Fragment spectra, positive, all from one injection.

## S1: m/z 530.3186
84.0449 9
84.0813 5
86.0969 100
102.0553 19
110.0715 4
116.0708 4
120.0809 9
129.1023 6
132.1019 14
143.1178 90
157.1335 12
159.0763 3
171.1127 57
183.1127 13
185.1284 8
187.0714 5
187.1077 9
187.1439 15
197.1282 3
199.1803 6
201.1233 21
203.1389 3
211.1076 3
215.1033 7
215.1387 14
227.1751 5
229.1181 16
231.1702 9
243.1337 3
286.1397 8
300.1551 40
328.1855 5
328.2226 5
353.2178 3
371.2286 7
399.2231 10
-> C24H44N5O8+; most likely C24H43N5O8 as [M+H]+. No structure assigned. Confidence 0.82. Elutes at 285 s.
Peak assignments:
399.2231 C18H31N4O6+
371.2286 C17H31N4O5+
328.2226 C16H30N3O4+
300.1551 C13H22N3O5+
286.1397 C12H20N3O5+
231.1702 C11H23N2O3+
229.1181 C10H17N2O4+
227.1751 C12H23N2O2+
215.1387 C10H19N2O3+
215.1033 C9H15N2O4+
201.1233 C9H17N2O3+
199.1803 C11H23N2O+
187.1439 C9H19N2O2+
187.1077 C8H15N2O3+
187.0714 C7H11N2O4+
185.1284 C9H17N2O2+
183.1127 C9H15N2O2+
171.1127 C8H15N2O2+
157.1335 C8H17N2O+
143.1178 C7H15N2O+
132.1019 C6H14NO2+
129.1023 C6H13N2O+
110.0715 C5H8N3+
102.0553 C4H8NO2+
86.0969 C5H12N+
84.0813 C5H10N+
84.0449 C4H6NO+

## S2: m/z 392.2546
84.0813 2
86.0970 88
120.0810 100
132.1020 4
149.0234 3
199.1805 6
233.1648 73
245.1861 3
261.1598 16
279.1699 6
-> Tentatively Leu-Phe-Ile, CCC(C)C(NC(=O)C(Cc1ccccc1)NC(=O)C(N)CC(C)C)C(=O)O or a related isomer (C21H33N3O4, [M+H]+). Confidence 0.53. Elutes at 320 s.
Peak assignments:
279.1699 C15H23N2O3+
261.1598 C15H21N2O2+
233.1648 C14H21N2O+
199.1805 C11H23N2O+
132.1020 C6H14NO2+
86.0970 C5H12N+
Candidates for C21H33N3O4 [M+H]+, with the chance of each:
Ile-Phe-Ile, CCC(C)C(N)C(=O)NC(Cc1ccccc1)C(=O)NC(C(=O)O)C(C)CC 0.09
Leu-Phe-Ile, CCC(C)C(NC(=O)C(Cc1ccccc1)NC(=O)C(N)CC(C)C)C(=O)O 0.07
Leu-Phe-Leu, CC(C)CC(N)C(=O)NC(Cc1ccccc1)C(=O)NC(CC(C)C)C(=O)O 0.05
Ile-Phe-Leu, CCC(C)C(N)C(=O)NC(Cc1ccccc1)C(=O)NC(CC(C)C)C(=O)O 0.03
none of these 0.76

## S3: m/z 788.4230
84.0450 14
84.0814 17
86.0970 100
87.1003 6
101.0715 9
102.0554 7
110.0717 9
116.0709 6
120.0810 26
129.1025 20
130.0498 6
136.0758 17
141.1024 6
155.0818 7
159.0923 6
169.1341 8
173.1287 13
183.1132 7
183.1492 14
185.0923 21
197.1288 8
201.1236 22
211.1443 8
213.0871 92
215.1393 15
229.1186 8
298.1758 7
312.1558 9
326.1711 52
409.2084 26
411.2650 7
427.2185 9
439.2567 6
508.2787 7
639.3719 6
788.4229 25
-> Low-mass fragments fit 173.1287 C8H17N2O2+, 169.1341 C9H17N2O+, 159.0923 C10H11N2+, 155.0818 C7H11N2O2+, 141.1024 C7H13N2O+, 136.0758 C8H10NO+, 130.0498 C5H8NO3+, 129.1025 C6H13N2O+, 116.0709 C5H10NO2+, 110.0717 C5H8N3+, 102.0554 C4H8NO2+, 101.0715 C4H9N2O+. Often a marker: 136.0758 (tyrosine immonium); isomers are possible. Formula: undetermined. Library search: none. Elutes at 323 s.

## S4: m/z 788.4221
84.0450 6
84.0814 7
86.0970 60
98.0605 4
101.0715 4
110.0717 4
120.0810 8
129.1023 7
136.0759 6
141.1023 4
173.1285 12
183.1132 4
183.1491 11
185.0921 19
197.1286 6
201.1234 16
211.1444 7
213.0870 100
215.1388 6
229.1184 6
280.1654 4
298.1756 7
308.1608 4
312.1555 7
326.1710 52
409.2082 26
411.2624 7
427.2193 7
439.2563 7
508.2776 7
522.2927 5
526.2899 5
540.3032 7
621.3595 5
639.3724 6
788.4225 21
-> Low-mass fragments fit 173.1285 C8H17N2O2+, 136.0759 C8H10NO+, 129.1023 C6H13N2O+, 86.0970 C5H12N+. Often a marker: 86.0970 (leucine or isoleucine immonium); isomers are possible. Formula: undetermined. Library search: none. Elutes at 318 s.

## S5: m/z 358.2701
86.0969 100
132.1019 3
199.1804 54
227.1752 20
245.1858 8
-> C18H36N3O4+; most likely C18H35N3O4 as [M+H]+. No structure assigned. Confidence 0.99. Elutes at 296 s.
Peak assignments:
245.1858 C12H25N2O3+
227.1752 C12H23N2O2+
199.1804 C11H23N2O+
86.0969 C5H12N+
Candidates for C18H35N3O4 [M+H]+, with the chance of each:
Leu-leu-leu, CC(C)CC(N)C(=O)NC(CC(C)C)C(=O)NC(CC(C)C)C(=O)O 0.15
Ile-Ile-Ile, CCC(C)C(N)C(=O)NC(C(=O)NC(C(=O)O)C(C)CC)C(C)CC 0.04
none of these 0.81

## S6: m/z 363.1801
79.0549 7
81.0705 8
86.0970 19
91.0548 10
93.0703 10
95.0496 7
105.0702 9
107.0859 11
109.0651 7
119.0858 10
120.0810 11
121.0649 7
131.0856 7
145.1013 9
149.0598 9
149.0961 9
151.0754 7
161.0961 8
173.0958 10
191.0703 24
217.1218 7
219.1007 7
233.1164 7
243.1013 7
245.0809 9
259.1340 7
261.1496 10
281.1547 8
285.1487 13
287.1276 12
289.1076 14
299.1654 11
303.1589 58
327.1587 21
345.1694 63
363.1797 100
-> Neutral losses: H2O to 345.1694, 2 H2O to 327.1587, C2H4O2 to 303.1589, CH2O2 + H2O to 299.1654. Low-mass fragments fit 173.0958 C12H13O+, 151.0754 C9H11O2+, 149.0961 C10H13O+, 145.1013 C11H13+, 131.0856 C10H11+, 121.0649 C8H9O+, 119.0858 C9H11+, 109.0651 C7H9O+, 107.0859 C8H11+, 105.0702 C8H9+, 95.0496 C6H7O+, 93.0703 C7H9+, 91.0548 C7H7+. Often a marker: 91.0548 (benzyl or tropylium); isomers are possible. Formula: undetermined. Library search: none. Elutes at 335 s.

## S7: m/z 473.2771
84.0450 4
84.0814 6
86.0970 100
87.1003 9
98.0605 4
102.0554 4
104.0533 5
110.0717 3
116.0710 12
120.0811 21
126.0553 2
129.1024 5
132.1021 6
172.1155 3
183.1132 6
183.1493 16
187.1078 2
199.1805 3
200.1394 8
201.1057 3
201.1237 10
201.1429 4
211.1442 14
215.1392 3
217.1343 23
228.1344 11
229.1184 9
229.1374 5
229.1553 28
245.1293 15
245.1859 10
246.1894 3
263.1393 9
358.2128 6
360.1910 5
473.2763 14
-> Low-mass fragments fit 132.1021 C6H14NO2+, 129.1024 C6H13N2O+, 116.0710 C5H10NO2+. Formula: undetermined. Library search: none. Elutes at 300 s.

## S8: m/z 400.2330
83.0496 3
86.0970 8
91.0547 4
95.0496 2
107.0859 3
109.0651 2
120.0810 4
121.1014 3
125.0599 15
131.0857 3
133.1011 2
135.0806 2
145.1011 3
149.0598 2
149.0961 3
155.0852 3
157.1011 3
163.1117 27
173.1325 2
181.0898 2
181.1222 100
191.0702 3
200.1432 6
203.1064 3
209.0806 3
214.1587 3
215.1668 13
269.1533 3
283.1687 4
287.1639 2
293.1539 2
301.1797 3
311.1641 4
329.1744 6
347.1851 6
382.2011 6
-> C20H34NO7+; most likely C20H30O7 as [M+NH4]+. No structure assigned. A better scan would help confirm this. Confidence 0.74. Elutes at 332 s.
Peak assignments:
347.1851 C20H27O5+
329.1744 C20H25O4+
311.1641 C20H23O3+
215.1668 C15H21N+•
200.1432 C14H18N+
181.1222 C11H17O2+
163.1117 C11H15O+
125.0599 C7H9O2+
91.0547 C7H7+

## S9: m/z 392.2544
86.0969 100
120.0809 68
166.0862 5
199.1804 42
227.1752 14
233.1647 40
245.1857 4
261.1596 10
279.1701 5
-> Tentatively Leu-Ile-Phe, CCC(C)C(NC(=O)C(N)CC(C)C)C(=O)NC(Cc1ccccc1)C(=O)O or a related isomer (C21H33N3O4, [M+H]+). Class: Polypeptides. Confidence 0.52. Elutes at 325 s.
Peak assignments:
279.1701 C15H23N2O3+
261.1596 C15H21N2O2+
245.1857 C12H25N2O3+
233.1647 C14H21N2O+
227.1752 C12H23N2O2+
199.1804 C11H23N2O+
166.0862 C9H12NO2+
86.0969 C5H12N+
Candidates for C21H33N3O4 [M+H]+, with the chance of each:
Leu-Leu-Phe, CC(C)CC(N)C(=O)NC(CC(C)C)C(=O)NC(Cc1ccccc1)C(=O)O 0.14
Ile-Leu-Phe, CCC(C)C(N)C(=O)NC(CC(C)C)C(=O)NC(Cc1ccccc1)C(=O)O 0.05
Ile-Ile-Phe, CCC(C)C(N)C(=O)NC(C(=O)NC(Cc1ccccc1)C(=O)O)C(C)CC 0.04
Leu-Ile-Phe, CCC(C)C(NC(=O)C(N)CC(C)C)C(=O)NC(Cc1ccccc1)C(=O)O 0.03
none of these 0.74

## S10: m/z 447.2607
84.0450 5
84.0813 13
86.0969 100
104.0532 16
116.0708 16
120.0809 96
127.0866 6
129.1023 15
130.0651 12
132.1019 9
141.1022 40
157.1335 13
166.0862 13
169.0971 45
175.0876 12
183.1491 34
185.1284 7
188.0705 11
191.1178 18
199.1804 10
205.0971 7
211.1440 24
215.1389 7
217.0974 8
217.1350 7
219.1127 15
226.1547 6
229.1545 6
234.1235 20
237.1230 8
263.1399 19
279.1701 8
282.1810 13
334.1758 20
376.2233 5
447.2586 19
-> C23H35N4O5+; most likely C23H34N4O5 as [M+H]+. No structure assigned. Class: Polypeptides. A better scan would help confirm this. Confidence 0.87. Elutes at 285 s.
Peak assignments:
447.2586 C23H35N4O5+ (precursor)
376.2233 C20H30N3O4+
334.1758 C17H24N3O4+
282.1810 C14H24N3O3+
279.1701 C15H23N2O3+
263.1399 C14H19N2O3+
237.1230 C12H17N2O3+
234.1235 C12H16N3O2+
229.1545 C11H21N2O3+
226.1547 C11H20N3O2+
219.1127 C12H15N2O2+
217.0974 C12H13N2O2+
215.1389 C10H19N2O3+
211.1440 C11H19N2O2+
205.0971 C11H13N2O2+
199.1804 C11H23N2O+
191.1178 C11H15N2O+
188.0705 C11H10NO2+
185.1284 C9H17N2O2+
183.1491 C10H19N2O+
175.0876 C10H11N2O+
169.0971 C8H13N2O2+
166.0862 C9H12NO2+
157.1335 C8H17N2O+
141.1022 C7H13N2O+
132.1019 C6H14NO2+
130.0651 C9H8N+
129.1023 C6H13N2O+
127.0866 C6H11N2O+
116.0708 C5H10NO2+
86.0969 C5H12N+
84.0813 C5H10N+
84.0450 C4H6NO+

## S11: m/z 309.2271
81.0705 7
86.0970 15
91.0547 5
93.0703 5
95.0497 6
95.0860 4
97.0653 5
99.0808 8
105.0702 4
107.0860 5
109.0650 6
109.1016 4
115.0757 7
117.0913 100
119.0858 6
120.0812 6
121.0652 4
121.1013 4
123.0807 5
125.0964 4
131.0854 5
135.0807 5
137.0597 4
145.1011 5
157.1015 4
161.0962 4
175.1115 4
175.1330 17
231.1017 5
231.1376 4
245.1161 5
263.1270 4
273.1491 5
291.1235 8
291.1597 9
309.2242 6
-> Low-mass fragments fit 117.0913 C6H13O2+, 109.0650 C7H9O+, 107.0860 C8H11+, 99.0808 C6H11O+, 95.0497 C6H7O+. Formula: undetermined. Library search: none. Elutes at 329 s.

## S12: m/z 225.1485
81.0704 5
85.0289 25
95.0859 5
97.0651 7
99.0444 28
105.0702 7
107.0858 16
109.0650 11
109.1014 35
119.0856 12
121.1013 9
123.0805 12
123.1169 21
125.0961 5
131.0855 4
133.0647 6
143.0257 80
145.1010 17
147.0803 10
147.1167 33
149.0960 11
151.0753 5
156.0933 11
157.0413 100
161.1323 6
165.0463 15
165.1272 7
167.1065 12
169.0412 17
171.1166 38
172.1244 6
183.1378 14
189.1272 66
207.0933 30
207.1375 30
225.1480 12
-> C13H21O3+; most likely C13H20O3 as [M+H]+. No structure assigned. Confidence 0.96. Elutes at 306 s.
Peak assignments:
225.1480 C13H21O3+ (precursor)
207.1375 C13H19O2+
189.1272 C13H17O+
183.1378 C11H19O2+
171.1166 C13H15+
167.1065 C10H15O2+
165.1272 C11H17O+
161.1323 C12H17+
156.0933 C12H12+•
151.0753 C9H11O2+
149.0960 C10H13O+
147.1167 C11H15+
147.0803 C10H11O+
145.1010 C11H13+
131.0855 C10H11+
125.0961 C8H13O+
123.1169 C9H15+
123.0805 C8H11O+
121.1013 C9H13+
119.0856 C9H11+
109.1014 C8H13+
109.0650 C7H9O+
107.0858 C8H11+
105.0702 C8H9+
99.0444 C5H7O2+
97.0651 C6H9O+
95.0859 C7H11+
85.0289 C4H5O2+
81.0704 C6H9+

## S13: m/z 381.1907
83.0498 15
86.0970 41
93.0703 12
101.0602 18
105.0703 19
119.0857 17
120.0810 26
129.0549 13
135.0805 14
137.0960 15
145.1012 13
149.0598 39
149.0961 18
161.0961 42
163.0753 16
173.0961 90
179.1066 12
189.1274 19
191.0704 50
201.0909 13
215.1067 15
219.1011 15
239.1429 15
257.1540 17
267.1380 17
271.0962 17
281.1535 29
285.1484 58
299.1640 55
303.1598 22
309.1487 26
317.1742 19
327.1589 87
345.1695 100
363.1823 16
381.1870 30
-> Neutral losses: 2 H2O to 345.1695, 3 H2O to 327.1589, CH2O2 + H2O to 317.1742. Low-mass fragments fit 149.0961 C10H13O+, 145.1012 C11H13+, 137.0960 C9H13O+, 135.0805 C9H11O+, 129.0549 C6H9O3+, 119.0857 C9H11+, 105.0703 C8H9+, 101.0602 C5H9O2+, 93.0703 C7H9+, 86.0970 C5H12N+. Often a marker: 86.0970 (leucine or isoleucine immonium); isomers are possible. Formula: undetermined. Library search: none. Elutes at 324 s.

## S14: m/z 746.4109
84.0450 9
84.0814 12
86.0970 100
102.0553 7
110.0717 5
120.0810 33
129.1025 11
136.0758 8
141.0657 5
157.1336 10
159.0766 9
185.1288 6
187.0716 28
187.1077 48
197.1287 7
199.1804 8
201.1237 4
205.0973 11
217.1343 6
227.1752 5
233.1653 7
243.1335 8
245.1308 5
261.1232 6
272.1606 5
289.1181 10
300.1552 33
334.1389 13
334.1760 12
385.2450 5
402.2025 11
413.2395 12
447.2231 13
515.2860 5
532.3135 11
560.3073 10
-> Low-mass fragments fit 159.0766 C6H11N2O3+, 157.1336 C8H17N2O+, 141.0657 C6H9N2O2+, 136.0758 C8H10NO+, 129.1025 C6H13N2O+, 110.0717 C5H8N3+, 102.0553 C4H8NO2+. Formula: undetermined. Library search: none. Elutes at 334 s.

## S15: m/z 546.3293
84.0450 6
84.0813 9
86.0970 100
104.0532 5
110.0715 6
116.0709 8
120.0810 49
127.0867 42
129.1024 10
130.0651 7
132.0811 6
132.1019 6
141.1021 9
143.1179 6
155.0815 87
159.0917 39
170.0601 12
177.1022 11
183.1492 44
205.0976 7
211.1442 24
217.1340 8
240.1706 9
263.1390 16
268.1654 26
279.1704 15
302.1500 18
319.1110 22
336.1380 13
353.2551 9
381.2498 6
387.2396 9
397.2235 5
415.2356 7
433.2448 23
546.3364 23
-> C28H44N5O6+; most likely C28H43N5O6 as [M+H]+. No structure assigned. A better scan would help confirm this. Confidence 0.77. Elutes at 335 s.
Peak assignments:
433.2448 C22H33N4O5+
397.2235 C22H29N4O3+
387.2396 C21H31N4O3+
381.2498 C19H33N4O4+
353.2551 C18H33N4O3+
302.1500 C16H20N3O3+
279.1704 C15H23N2O3+
268.1654 C13H22N3O3+
263.1390 C14H19N2O3+
240.1706 C12H22N3O2+
217.1340 C13H17N2O+
211.1442 C11H19N2O2+
205.0976 C11H13N2O2+
183.1492 C10H19N2O+
177.1022 C10H13N2O+
170.0601 C11H8NO+
159.0917 C10H11N2+
155.0815 C7H11N2O2+
143.1179 C7H15N2O+
141.1021 C7H13N2O+
132.1019 C6H14NO2+
132.0811 C9H10N+
130.0651 C9H8N+
129.1024 C6H13N2O+
127.0867 C6H11N2O+
116.0709 C5H10NO2+
110.0715 C5H8N3+
86.0970 C5H12N+
84.0813 C5H10N+
84.0450 C4H6NO+

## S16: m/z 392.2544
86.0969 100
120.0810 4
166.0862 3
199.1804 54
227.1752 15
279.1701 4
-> Tentatively Leu-Leu-Phe, CC(C)CC(N)C(=O)NC(CC(C)C)C(=O)NC(Cc1ccccc1)C(=O)O or a related isomer (C21H33N3O4, [M+H]+). Confidence 0.52. Elutes at 298 s.
Peak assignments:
227.1752 C12H23N2O2+
199.1804 C11H23N2O+
86.0969 C5H12N+
Candidates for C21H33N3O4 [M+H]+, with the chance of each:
Leu-Leu-Phe, CC(C)CC(N)C(=O)NC(CC(C)C)C(=O)NC(Cc1ccccc1)C(=O)O 0.21
Ile-Leu-Phe, CCC(C)C(N)C(=O)NC(CC(C)C)C(=O)NC(Cc1ccccc1)C(=O)O 0.05
Leu-Ile-Phe, CCC(C)C(NC(=O)C(N)CC(C)C)C(=O)NC(Cc1ccccc1)C(=O)O 0.05
Ile-Ile-Phe, CCC(C)C(N)C(=O)NC(C(=O)NC(Cc1ccccc1)C(=O)O)C(C)CC 0.04
none of these 0.65

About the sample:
Organism listed for the study: Lingulodinium
Mass spectrometer: Q Exactive
Material: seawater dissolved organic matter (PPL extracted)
Setting: coastal pier, red tide bloom
Method: positive mode
Dataset: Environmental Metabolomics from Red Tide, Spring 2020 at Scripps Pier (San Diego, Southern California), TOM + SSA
